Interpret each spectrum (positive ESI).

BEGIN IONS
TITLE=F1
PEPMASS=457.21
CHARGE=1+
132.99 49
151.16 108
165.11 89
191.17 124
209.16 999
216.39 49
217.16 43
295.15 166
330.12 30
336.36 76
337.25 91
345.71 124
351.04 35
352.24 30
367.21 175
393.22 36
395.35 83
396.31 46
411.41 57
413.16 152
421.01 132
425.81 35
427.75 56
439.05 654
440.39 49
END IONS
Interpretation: Best ion formula, uncertain: C22H33O10+. The call may need more than this one scan. Observed at 2920 s. Energy setting: 35.

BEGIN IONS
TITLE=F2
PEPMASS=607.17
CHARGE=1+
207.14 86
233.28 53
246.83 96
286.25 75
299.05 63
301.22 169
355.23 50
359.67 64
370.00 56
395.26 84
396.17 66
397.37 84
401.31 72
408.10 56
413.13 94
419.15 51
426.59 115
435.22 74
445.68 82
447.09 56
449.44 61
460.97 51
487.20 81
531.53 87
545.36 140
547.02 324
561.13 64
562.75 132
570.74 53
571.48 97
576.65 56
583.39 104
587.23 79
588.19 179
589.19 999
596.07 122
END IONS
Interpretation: Best ion formula, uncertain: C28H31O15+. The call may need more than this one scan. Observed at 2932 s. Energy setting: 35.

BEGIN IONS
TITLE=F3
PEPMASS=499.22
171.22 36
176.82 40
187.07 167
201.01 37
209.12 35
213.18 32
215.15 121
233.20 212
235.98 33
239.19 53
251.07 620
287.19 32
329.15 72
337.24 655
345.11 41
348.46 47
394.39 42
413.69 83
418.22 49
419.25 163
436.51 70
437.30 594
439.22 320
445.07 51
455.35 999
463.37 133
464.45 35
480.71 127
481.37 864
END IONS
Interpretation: Best ion formula, uncertain: C22H36NaO11+. The call may need more than this one scan. Observed at 2821 s. Energy setting: 35.

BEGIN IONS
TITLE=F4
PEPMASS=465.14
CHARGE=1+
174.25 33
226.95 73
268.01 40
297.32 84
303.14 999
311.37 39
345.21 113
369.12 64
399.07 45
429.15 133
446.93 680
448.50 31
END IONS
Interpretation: Best ion formula, uncertain: C22H25O11+. The call may need more than this one scan. Observed at 2783 s. Energy setting: 35.

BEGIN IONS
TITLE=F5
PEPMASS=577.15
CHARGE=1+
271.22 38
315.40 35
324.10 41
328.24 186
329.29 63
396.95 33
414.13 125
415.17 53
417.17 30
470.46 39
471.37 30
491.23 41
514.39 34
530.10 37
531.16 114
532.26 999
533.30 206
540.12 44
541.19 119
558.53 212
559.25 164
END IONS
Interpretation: Best ion formula, uncertain: C27H29O14+. The call may need more than this one scan. Observed at 2969 s. Energy setting: 35.

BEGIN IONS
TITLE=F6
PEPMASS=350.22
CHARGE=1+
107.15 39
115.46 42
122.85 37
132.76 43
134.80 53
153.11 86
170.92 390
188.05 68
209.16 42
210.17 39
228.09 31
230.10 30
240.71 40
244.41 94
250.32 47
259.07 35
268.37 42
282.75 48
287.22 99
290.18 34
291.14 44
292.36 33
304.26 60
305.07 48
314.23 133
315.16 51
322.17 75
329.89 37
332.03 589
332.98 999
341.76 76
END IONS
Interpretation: Best ion formula, uncertain: C16H32NO7+. The call may need more than this one scan. Observed at 2812 s. Energy setting: 35.

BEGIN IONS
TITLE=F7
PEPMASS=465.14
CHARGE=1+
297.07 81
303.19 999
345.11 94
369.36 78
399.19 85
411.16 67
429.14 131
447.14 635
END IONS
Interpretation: Best ion formula, uncertain: C22H25O11+. The call may need more than this one scan. Observed at 2759 s. Energy setting: 35.

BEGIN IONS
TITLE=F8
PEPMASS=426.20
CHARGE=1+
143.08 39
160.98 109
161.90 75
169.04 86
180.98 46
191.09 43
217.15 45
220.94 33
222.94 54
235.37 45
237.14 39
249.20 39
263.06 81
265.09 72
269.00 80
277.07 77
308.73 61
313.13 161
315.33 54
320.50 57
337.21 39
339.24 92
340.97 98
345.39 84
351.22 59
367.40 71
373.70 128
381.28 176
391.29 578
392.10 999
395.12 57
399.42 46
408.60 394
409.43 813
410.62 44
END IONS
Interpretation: Best ion formula, uncertain: C17H32NO11+. The call may need more than this one scan. Observed at 2949 s. Energy setting: 35.

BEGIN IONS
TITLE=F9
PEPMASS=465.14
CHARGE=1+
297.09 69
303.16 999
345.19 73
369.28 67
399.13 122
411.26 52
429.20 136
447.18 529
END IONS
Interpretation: Best ion formula, uncertain: C22H25O11+. The call may need more than this one scan. Observed at 2753 s. Energy setting: 35.

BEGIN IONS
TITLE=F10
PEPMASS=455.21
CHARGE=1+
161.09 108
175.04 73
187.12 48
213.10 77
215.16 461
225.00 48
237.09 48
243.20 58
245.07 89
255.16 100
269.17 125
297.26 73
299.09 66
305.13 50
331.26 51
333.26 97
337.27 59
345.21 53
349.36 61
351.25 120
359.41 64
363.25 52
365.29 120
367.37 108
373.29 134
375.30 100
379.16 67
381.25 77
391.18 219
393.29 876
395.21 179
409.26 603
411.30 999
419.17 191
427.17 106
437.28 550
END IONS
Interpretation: Best ion formula, uncertain: C26H31O7+. The call may need more than this one scan. Observed at 2912 s. Energy setting: 35.

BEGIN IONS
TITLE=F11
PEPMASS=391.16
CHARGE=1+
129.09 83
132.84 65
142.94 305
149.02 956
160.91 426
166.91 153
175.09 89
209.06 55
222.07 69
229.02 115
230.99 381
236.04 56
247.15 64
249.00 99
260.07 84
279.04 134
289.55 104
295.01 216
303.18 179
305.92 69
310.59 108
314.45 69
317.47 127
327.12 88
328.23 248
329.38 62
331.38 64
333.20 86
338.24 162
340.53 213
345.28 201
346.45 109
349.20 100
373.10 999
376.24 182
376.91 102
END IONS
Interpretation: Best ion formula, uncertain: C17H27O10+. The call may need more than this one scan. Observed at 2946 s. Energy setting: 35.

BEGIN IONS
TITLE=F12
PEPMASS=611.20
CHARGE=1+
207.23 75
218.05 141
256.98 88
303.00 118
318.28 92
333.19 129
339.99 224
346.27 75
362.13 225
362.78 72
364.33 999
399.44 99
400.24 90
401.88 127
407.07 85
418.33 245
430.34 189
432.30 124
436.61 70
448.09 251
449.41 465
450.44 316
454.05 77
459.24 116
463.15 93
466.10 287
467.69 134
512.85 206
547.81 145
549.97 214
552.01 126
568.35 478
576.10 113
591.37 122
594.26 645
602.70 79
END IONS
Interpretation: Best ion formula, uncertain: C28H35O15+. The call may need more than this one scan. Observed at 2807 s. Energy setting: 35.

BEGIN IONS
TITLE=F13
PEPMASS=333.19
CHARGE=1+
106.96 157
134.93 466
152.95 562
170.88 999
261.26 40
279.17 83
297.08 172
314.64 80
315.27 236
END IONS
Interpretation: Best ion formula, uncertain: C16H29O7+. The call may need more than this one scan. Observed at 2807 s. Energy setting: 35.

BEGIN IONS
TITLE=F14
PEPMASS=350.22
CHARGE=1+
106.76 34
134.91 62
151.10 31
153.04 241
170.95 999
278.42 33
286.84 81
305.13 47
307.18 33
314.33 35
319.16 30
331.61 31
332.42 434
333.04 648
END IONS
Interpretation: Best ion formula, uncertain: C16H32NO7+. The call may need more than this one scan. Observed at 2840 s. Energy setting: 35.

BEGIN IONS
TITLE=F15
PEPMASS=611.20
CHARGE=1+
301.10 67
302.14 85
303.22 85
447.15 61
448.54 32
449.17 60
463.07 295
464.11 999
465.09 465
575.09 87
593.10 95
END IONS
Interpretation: Best ion formula, uncertain: C28H35O15+. The call may need more than this one scan. Observed at 2740 s. Energy setting: 35.
Structure candidates for C28H34O15 [M+H]+, most likely first: 0.49 Hesperidin, COc1ccc(C2CC(=O)c3c(O)cc(OC4OC(COC5OC(C)C(O)C(O)C5O)C(O)C(O)C4O)cc3O2)cc1O; 0.03 Clematin, COc1cc(C2CC(=O)c3c(O)cc(OC4OC(COC5OC(C)C(O)C(O)C5O)C(O)C(O)C4O)cc3O2)ccc1O; 0.03 Neohesperidin, COc1ccc(C2CC(=O)c3c(O)cc(OC4OC(CO)C(O)C(O)C4OC4OC(C)C(O)C(O)C4O)cc3O2)cc1O; 0.45 none of these

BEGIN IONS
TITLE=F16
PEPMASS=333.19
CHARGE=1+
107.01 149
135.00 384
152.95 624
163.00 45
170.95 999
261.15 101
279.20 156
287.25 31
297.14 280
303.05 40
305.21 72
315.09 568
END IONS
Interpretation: Best ion formula, uncertain: C16H29O7+. The call may need more than this one scan. Observed at 2835 s. Energy setting: 35.

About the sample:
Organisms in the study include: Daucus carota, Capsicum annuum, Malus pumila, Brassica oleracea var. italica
MS platform: LTQ-FT (Thermo Fisher Scientific)
This injection: organism: Citrus sinensis; isolate: KDRI2022_SE62_KP011; tissue: peeled fruit
Study: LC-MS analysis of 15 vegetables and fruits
